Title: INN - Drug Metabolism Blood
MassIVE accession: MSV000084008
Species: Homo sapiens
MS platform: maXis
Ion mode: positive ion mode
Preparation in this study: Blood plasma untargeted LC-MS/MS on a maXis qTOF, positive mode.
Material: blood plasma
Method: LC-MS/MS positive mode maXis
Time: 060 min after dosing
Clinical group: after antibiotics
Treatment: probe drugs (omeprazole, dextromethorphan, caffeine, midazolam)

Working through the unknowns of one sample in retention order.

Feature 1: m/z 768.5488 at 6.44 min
[768.546, 7] = precursor,[766.569, 18],[765.579, 7],[764.565, 4],[703.588, 3],[669.405, 3],[666.474, 3],[629.554, 3],[628.543, 9],[627.538, 21] = C41H71O4+,[341.310, 9],[331.296, 3],[313.215, 3],[185.073, 5],[184.073, 100],[124.998, 4],[120.964, 3],[101.071, 11]
Result: Tentative composition C43H79NO8P+.

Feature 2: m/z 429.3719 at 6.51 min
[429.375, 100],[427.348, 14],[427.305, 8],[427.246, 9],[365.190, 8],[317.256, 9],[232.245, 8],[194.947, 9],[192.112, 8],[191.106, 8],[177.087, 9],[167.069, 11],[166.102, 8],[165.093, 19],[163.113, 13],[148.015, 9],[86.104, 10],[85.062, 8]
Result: Composition C29H49O2+; not identified further. A better scan would help confirm this.

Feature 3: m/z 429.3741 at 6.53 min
[429.377, 100] = precursor,[401.345, 9] = C27H45O2+ (C2H4 lost),[389.280, 7],[345.311, 9],[318.251, 6],[273.077, 7],[247.173, 12],[233.160, 13],[222.158, 6],[219.136, 9] = C14H19O2+,[205.121, 23] = C13H17O2+,[201.128, 6] = C14H17O+,[189.130, 7],[177.093, 8] = C11H13O2+,[175.115, 6],[165.091, 84] = C10H13O2+,[163.110, 14] = C11H15O+,[80.953, 6]
Result: Tentative composition C29H49O2+. Estimated probability 0.59.

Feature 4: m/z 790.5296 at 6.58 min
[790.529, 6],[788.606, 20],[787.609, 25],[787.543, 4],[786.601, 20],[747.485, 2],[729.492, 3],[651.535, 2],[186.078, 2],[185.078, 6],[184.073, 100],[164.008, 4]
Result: Tentative composition C45H77NO8P+.

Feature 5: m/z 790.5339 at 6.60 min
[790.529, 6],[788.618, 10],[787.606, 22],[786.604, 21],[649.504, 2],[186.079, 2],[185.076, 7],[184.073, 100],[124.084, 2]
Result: Tentative composition C45H77NO8P+.

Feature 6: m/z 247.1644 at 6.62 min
[247.168, 10] = precursor,[206.143, 8],[204.856, 5],[203.911, 5],[189.114, 7] = C10H13N4+ (C2H6N2 lost),[165.116, 3],[148.085, 4],[125.090, 14],[124.087, 100] = C6H10N3+,[80.943, 4]
Result: Tentative composition C12H19N6+. A better scan would help confirm this. Estimated probability 0.89.

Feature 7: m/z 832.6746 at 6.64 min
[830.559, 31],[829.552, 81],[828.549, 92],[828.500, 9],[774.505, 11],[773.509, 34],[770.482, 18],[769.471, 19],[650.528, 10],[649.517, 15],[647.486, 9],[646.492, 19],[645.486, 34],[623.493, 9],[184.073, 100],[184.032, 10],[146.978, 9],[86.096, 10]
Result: A weak lead: PC 39:0, C47H94NO8P, [M+H]+.

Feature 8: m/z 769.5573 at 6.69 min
[769.559, 9],[767.606, 6],[767.565, 9],[766.567, 6],[766.475, 4],[765.848, 6],[753.755, 4],[726.509, 4],[707.486, 5],[629.539, 14],[628.542, 34],[627.539, 100],[627.470, 5],[341.303, 22] = C21H41O3+,[330.280, 7] = C22H36NO+,[184.073, 93],[157.105, 4],[137.133, 3]
Result: Tentative composition C42H78N2O8P+. A better scan would help confirm this. Estimated probability 0.66.
